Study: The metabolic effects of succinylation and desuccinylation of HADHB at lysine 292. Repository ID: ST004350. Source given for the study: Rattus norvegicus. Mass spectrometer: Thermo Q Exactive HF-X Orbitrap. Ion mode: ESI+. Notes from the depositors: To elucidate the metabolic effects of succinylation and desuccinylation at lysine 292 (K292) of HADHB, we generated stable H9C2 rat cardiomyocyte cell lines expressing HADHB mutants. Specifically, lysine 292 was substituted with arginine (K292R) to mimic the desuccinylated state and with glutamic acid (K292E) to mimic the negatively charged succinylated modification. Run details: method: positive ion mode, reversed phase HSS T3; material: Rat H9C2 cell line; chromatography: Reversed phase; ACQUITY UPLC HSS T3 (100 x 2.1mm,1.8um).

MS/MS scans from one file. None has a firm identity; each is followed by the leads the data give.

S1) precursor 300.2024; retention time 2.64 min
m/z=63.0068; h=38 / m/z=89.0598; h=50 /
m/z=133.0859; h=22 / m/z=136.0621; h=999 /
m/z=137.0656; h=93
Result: Not annotated.

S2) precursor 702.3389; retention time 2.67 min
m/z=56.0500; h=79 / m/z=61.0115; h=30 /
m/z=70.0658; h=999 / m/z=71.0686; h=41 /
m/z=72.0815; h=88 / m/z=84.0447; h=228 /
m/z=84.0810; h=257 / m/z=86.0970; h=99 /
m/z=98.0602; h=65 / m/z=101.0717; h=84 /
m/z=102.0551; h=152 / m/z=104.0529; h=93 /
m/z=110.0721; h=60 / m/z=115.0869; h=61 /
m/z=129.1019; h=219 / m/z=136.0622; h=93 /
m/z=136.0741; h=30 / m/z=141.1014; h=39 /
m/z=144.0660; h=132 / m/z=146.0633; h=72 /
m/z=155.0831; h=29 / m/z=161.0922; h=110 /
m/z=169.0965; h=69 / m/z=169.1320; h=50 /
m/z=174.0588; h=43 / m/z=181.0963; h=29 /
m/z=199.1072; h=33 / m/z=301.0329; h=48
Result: Small ions: 161.0922 C6H13N2O3+, 144.0660 C6H10NO3+, 136.0622 C5H6N5+, 115.0869 C5H11N2O+, 110.0721 C5H8N3+, 102.0551 C4H8NO2+, 101.0717 C4H9N2O+, 98.0602 C5H8NO+, 86.0970 C5H12N+, 84.0810 C5H10N+, 84.0447 C4H6NO+, 72.0815 C4H10N+, 70.0658 C4H8N+, 56.0500 C3H6N+. Often a marker: 84.0810 (lysine or pipecolate immonium), 84.0447 (glutamate or glutamine fragment), 70.0658 (proline immonium); isomers are possible. Formula candidates: C27H52N5O16+ (86% of fragment height).

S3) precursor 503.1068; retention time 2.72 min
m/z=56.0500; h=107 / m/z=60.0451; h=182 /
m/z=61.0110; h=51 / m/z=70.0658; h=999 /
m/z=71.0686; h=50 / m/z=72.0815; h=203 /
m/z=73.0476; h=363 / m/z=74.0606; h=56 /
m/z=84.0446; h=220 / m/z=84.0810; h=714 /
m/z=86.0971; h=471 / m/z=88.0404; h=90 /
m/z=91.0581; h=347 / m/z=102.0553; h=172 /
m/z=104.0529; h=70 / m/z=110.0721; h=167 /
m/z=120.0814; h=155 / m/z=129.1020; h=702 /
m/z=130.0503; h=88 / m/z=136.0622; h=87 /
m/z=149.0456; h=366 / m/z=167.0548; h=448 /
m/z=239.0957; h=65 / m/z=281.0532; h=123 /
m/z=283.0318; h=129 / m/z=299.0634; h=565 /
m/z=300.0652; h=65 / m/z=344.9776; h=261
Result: Small ions: 136.0622 C5H6N5+, 130.0503 C5H8NO3+, 120.0814 C8H10N+, 110.0721 C5H8N3+, 102.0553 C4H8NO2+, 86.0971 C5H12N+, 84.0810 C5H10N+, 84.0446 C4H6NO+, 74.0606 C3H8NO+, 72.0815 C4H10N+, 70.0658 C4H8N+, 60.0451 C2H6NO+, 56.0500 C3H6N+. Often a marker: 120.0814 (phenylalanine immonium), 110.0721 (histidine immonium), 86.0971 (leucine or isoleucine immonium); isomers are possible.

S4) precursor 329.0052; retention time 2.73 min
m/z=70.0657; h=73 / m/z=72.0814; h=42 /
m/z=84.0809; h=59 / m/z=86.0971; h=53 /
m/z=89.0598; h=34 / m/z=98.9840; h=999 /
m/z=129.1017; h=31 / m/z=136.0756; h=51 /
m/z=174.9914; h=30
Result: Small ions: 86.0971 C5H12N+, 84.0809 C5H10N+, 70.0657 C4H8N+.

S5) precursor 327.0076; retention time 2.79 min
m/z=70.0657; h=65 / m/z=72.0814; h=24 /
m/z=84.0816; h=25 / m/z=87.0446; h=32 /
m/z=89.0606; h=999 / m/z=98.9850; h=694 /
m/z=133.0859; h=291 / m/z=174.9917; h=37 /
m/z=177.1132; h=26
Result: Composition C9H19Cl3O4P+; not identified further. This scan alone may not settle the call.

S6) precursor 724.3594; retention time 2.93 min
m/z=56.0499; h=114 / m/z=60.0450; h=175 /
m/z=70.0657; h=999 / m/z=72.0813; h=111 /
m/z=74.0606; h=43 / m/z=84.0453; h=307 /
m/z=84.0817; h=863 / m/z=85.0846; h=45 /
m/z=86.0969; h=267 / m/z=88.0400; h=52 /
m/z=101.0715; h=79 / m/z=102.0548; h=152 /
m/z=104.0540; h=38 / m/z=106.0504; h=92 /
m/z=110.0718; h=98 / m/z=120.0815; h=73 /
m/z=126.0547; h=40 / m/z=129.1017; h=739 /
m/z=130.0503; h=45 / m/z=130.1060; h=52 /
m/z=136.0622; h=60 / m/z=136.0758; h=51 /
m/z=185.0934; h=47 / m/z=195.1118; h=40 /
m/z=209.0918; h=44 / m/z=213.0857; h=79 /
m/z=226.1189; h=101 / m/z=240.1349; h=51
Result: Small ions: 136.0758 C8H10NO+, 136.0622 C5H6N5+, 120.0815 C8H10N+, 110.0718 C5H8N3+, 106.0504 C3H8NO3+, 102.0548 C4H8NO2+, 101.0715 C4H9N2O+, 88.0400 C3H6NO2+, 86.0969 C5H12N+, 84.0817 C5H10N+, 84.0453 C4H6NO+, 72.0813 C4H10N+, 70.0657 C4H8N+, 60.0450 C2H6NO+, 56.0499 C3H6N+. Often a marker: 86.0969 (leucine or isoleucine immonium), 84.0817 (lysine or pipecolate immonium), 84.0453 (glutamate or glutamine fragment); isomers are possible.

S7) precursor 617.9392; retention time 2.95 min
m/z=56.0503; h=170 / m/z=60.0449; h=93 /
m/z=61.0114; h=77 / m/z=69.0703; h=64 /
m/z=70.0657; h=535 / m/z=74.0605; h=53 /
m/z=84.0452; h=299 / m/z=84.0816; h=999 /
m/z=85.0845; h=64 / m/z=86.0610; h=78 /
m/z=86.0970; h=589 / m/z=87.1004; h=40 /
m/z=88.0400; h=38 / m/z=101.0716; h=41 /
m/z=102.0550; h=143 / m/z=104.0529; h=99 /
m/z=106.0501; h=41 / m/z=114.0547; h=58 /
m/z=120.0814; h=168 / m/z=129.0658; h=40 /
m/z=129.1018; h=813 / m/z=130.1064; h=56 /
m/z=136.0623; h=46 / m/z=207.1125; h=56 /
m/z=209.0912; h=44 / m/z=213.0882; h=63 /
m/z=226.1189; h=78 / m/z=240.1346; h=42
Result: Small ions: 120.0814 C8H10N+, 102.0550 C4H8NO2+, 86.0970 C5H12N+, 86.0610 C4H8NO+, 84.0816 C5H10N+, 84.0452 C4H6NO+, 74.0605 C3H8NO+, 70.0657 C4H8N+, 69.0703 C5H9+, 60.0449 C2H6NO+. Often a marker: 120.0814 (phenylalanine immonium), 86.0970 (leucine or isoleucine immonium), 84.0816 (lysine or pipecolate immonium); isomers are possible.

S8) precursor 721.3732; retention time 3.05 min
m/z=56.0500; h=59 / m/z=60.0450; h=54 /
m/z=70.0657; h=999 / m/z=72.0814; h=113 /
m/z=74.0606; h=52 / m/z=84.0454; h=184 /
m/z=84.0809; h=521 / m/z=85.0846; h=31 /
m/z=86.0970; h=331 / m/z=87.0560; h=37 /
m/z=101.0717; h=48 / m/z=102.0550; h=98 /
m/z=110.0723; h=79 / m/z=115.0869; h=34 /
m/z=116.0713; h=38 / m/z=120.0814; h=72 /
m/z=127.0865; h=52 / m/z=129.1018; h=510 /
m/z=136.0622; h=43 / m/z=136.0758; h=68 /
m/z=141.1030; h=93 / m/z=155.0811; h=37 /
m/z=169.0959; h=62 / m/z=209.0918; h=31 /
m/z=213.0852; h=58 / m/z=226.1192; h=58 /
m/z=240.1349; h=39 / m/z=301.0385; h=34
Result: Small ions: 141.1030 C7H13N2O+, 120.0814 C8H10N+, 102.0550 C4H8NO2+, 86.0970 C5H12N+, 84.0809 C5H10N+, 74.0606 C3H8NO+, 72.0814 C4H10N+, 70.0657 C4H8N+, 60.0450 C2H6NO+, 56.0500 C3H6N+. Often a marker: 86.0970 (leucine or isoleucine immonium), 84.0809 (lysine or pipecolate immonium), 70.0657 (proline immonium); isomers are possible.

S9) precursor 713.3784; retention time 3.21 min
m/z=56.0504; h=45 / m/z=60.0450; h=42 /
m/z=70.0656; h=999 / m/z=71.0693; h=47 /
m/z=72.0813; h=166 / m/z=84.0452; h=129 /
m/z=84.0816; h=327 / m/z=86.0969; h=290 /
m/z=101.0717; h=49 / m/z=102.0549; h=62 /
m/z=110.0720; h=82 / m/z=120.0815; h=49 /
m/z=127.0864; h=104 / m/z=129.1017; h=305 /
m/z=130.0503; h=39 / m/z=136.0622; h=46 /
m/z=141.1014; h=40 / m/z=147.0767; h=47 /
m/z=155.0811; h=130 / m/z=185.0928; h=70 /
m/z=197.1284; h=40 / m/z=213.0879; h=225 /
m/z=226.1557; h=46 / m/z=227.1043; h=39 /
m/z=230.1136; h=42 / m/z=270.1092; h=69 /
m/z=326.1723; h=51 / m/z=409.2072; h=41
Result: Small ions: 110.0720 C5H8N3+, 102.0549 C4H8NO2+, 86.0969 C5H12N+, 84.0816 C5H10N+, 84.0452 C4H6NO+, 72.0813 C4H10N+, 70.0656 C4H8N+. Often a marker: 86.0969 (leucine or isoleucine immonium), 84.0816 (lysine or pipecolate immonium), 70.0656 (proline immonium); isomers are possible.

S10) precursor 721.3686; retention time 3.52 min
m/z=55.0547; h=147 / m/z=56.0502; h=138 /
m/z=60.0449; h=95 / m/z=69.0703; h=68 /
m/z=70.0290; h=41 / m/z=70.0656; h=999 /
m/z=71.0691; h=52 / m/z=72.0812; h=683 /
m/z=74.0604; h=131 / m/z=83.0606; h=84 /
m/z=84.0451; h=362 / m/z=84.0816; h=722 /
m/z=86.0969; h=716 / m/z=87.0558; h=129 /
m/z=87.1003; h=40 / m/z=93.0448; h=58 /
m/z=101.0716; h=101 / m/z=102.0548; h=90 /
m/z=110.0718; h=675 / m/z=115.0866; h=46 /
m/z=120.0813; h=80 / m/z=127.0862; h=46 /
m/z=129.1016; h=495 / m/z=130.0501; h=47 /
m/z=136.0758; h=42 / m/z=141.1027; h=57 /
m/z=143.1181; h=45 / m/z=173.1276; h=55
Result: Small ions: 141.1027 C7H13N2O+, 120.0813 C8H10N+, 110.0718 C5H8N3+, 102.0548 C4H8NO2+, 101.0716 C4H9N2O+, 93.0448 C5H5N2+, 87.0558 C3H7N2O+, 86.0969 C5H12N+, 84.0816 C5H10N+, 84.0451 C4H6NO+, 83.0606 C4H7N2+, 74.0604 C3H8NO+, 72.0812 C4H10N+, 70.0656 C4H8N+, 69.0703 C5H9+, 60.0449 C2H6NO+, 56.0502 C3H6N+, 55.0547 C4H7+. Often a marker: 110.0718 (histidine immonium), 86.0969 (leucine or isoleucine immonium), 84.0816 (lysine or pipecolate immonium); isomers are possible.

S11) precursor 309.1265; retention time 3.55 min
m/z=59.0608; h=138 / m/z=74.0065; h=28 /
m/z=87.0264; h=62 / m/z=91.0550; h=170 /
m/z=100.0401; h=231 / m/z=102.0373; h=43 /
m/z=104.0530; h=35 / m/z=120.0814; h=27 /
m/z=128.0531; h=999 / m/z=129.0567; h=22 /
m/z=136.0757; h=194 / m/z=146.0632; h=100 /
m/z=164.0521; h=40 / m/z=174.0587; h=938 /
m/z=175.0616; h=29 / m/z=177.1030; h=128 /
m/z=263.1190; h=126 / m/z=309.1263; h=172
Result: Likely benzylpenilloic acid, CC1(C)SC(CNC(=O)Cc2ccccc2)NC1C(=O)O (C15H20N2O3S, [M+H]+). (p = 0.78).
Candidates for C15H20N2O3S [M+H]+, with the chance of each: benzylpenilloic acid, CC1(C)SC(CNC(=O)Cc2ccccc2)NC1C(=O)O, p=0.78; none of these, p=0.22
Peaks: 59.0608: C2H7N2+; 87.0264: C4H7S+; 91.0550: C7H7+ benzyl/tropylium; 100.0401: C4H6NO2+; 102.0373: C4H8NS+; 128.0531: C6H10NS+; 136.0757: C8H10NO+ from *NC(=O)Cc1ccccc1; 146.0632: C6H12NOS+; 174.0587: C7H12NO2S+ from *CC1NC(C(=O)O)C(C)(C)S1; 177.1030: C10H13N2O+; 309.1263: precursor

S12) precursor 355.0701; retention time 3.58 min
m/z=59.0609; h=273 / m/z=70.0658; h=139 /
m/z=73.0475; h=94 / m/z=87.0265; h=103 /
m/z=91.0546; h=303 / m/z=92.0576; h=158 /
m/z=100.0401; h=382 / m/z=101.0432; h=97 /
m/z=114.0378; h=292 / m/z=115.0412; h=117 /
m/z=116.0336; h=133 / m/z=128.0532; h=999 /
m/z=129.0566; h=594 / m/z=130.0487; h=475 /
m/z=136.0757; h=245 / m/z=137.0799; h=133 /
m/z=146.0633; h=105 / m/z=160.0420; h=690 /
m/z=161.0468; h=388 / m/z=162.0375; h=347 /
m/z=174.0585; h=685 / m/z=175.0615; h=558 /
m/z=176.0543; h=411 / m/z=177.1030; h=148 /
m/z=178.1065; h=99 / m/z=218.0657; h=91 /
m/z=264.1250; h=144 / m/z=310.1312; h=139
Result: Likely metal adduct ion. This scan alone may not settle the call. (p = 0.95)

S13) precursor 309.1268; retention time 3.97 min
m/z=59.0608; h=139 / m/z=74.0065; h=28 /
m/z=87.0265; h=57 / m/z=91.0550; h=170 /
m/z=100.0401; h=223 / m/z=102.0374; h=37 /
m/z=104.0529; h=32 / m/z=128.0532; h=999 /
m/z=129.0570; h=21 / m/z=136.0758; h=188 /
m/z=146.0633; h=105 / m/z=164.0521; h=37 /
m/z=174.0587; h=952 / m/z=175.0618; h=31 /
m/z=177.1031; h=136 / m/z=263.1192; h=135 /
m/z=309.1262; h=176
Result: Likely benzylpenilloic acid, CC1(C)SC(CNC(=O)Cc2ccccc2)NC1C(=O)O (C15H20N2O3S, [M+H]+). Likely class: Carboxylic acids and derivatives. (p = 0.78).
Candidates for C15H20N2O3S [M+H]+, with the chance of each: benzylpenilloic acid, CC1(C)SC(CNC(=O)Cc2ccccc2)NC1C(=O)O, p=0.78; none of these, p=0.22
Peaks: 59.0608: C2H7N2+; 87.0265: C4H7S+; 91.0550: C7H7+ benzyl/tropylium; 100.0401: C4H6NO2+; 128.0532: C6H10NS+; 136.0758: C8H10NO+ from *NC(=O)Cc1ccccc1; 146.0633: C6H12NOS+; 174.0587: C7H12NO2S+ from *CC1NC(C(=O)O)C(C)(C)S1; 177.1031: C10H13N2O+; 309.1262: precursor

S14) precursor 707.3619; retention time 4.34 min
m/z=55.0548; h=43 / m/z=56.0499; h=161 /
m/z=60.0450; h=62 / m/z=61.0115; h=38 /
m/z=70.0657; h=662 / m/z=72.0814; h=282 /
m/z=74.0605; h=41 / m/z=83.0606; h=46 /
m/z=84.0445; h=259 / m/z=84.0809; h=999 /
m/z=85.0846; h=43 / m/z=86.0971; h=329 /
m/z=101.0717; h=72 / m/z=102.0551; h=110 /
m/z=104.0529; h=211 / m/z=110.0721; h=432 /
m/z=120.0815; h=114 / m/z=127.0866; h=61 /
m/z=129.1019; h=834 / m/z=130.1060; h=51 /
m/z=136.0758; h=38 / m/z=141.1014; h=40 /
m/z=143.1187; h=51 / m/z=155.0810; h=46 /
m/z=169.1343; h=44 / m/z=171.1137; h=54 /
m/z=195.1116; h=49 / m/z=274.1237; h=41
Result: Small ions: 171.1137 C8H15N2O2+, 143.1187 C7H15N2O+, 120.0815 C8H10N+, 110.0721 C5H8N3+, 102.0551 C4H8NO2+, 101.0717 C4H9N2O+, 86.0971 C5H12N+, 84.0809 C5H10N+, 84.0445 C4H6NO+, 72.0814 C4H10N+, 70.0657 C4H8N+, 60.0450 C2H6NO+, 56.0499 C3H6N+. Often a marker: 110.0721 (histidine immonium), 86.0971 (leucine or isoleucine immonium), 84.0809 (lysine or pipecolate immonium); isomers are possible.

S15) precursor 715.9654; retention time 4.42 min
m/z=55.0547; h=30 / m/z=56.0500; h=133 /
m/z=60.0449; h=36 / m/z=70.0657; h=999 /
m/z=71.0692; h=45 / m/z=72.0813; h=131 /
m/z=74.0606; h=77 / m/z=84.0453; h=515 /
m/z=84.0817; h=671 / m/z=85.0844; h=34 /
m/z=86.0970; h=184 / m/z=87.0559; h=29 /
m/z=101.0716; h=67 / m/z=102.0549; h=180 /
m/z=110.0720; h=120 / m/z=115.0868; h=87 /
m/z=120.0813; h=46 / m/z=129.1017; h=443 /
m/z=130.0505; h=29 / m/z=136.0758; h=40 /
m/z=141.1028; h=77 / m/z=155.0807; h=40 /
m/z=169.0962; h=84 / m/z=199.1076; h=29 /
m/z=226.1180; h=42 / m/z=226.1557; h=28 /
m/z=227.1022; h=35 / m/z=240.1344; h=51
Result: Small ions: 141.1028 C7H13N2O+, 115.0868 C5H11N2O+, 110.0720 C5H8N3+, 102.0549 C4H8NO2+, 101.0716 C4H9N2O+, 86.0970 C5H12N+, 84.0817 C5H10N+, 84.0453 C4H6NO+, 74.0606 C3H8NO+, 72.0813 C4H10N+, 70.0657 C4H8N+, 56.0500 C3H6N+. Often a marker: 86.0970 (leucine or isoleucine immonium), 84.0817 (lysine or pipecolate immonium), 84.0453 (glutamate or glutamine fragment); isomers are possible.
